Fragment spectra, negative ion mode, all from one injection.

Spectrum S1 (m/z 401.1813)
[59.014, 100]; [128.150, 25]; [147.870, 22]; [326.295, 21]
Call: Best ion formula, uncertain: C19H29O9-. (p = 0.86) The spectrum may be mixed. It comes off at 1.8 min. CE 30.
Peak formulas, by exact mass: 59.014 = C2H3O2-

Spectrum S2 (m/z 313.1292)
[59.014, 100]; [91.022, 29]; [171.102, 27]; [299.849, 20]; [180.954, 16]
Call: Best ion formula, uncertain: C15H21O7-. (p = 0.72) The spectrum may be mixed. It comes off at 1.8 min. CE 30.
Peak formulas, by exact mass: 171.102 = C9H15O3-; 59.014 = C2H3O2-

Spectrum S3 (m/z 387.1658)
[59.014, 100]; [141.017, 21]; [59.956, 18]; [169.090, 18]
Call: Best ion formula, uncertain: C18H27O9-. (p = 0.85) The spectrum may be mixed. It comes off at 1.8 min. CE 30.
Peak formulas, by exact mass: 59.014 = C2H3O2-

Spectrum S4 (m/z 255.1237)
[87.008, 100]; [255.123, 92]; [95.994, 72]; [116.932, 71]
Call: Best ion formula, uncertain: C13H19O5-. The spectrum may be mixed. It comes off at 1.8 min. CE 30.

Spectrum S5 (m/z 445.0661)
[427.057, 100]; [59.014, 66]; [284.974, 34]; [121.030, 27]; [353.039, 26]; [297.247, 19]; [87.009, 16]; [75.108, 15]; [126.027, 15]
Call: Reads as metal adduct ion. (p = 0.51) The spectrum may be mixed. It comes off at 1.8 min. CE 30.

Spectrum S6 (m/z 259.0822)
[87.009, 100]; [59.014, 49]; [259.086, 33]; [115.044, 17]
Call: Best ion formula, uncertain: C11H15O7-. (p = 0.55) The spectrum may be mixed. It comes off at 1.8 min. CE 30.
Peak formulas, by exact mass: 87.009 = C3H3O3-; 59.014 = C2H3O2-

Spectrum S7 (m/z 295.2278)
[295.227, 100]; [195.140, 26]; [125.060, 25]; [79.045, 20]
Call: Likely formula C18H32O3 ([M-H]-, ion C18H31O3-). A better scan would help confirm this. (p = 0.82) The spectrum may be mixed. It comes off at 1.8 min. CE 30.
Peak formulas, by exact mass: 295.227 = C18H31O3- (precursor); 195.140 = C12H19O2-; 125.060 = C7H9O2-

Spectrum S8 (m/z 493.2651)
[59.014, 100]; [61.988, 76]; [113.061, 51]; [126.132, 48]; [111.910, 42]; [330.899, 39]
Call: Best ion formula, uncertain: C23H41O11-. Another ion of the same compound would help confirm this. The spectrum may be mixed. It comes off at 1.8 min. CE 30.

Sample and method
Sample origin: Caenorhabditis elegans
Acquired on: Thermo Orbitrap ID-X Tribrid
Preparation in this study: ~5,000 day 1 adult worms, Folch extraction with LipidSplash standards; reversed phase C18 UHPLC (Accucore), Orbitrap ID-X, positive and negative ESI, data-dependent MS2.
Medium: NGM plates with OP50, 51 mM NaCl
Material: whole worms (day 1 adults)
Genotype: osm-8(dr170) mutant
Time: day 1 adult
Method: negative mode lipidomics, C18
Dataset: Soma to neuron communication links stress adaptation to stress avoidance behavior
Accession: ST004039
